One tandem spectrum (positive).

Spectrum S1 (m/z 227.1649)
91.0562,8
97.0635,13 [C6H9O+]
111.0827,8
115.0753,10 [C6H11O2+]
121.1022,15 [C9H13+]
135.1158,15 [C10H15+ (C3H8O3 lost)]
148.0468,8
163.1106,8 [C11H15O+ (C2H8O2 lost)]
165.0874,7
168.0490,10
168.9892,8
179.0780,9
179.1391,13
181.1232,66 [C11H17O2+ (C2H6O lost)]
187.0275,7
212.1644,8
225.1609,8
227.1635,100
What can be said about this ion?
Tentative composition C13H23O3+. Estimated probability 0.84. RT = 3.2 min

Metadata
Sample origin: Cyanobacteria
Acquired on: maXis
Preparation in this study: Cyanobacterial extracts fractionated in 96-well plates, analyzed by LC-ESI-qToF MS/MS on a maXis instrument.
Run details: method: LC-ESI-qToF MS/MS, maXis
Dataset: Cyanobacteria
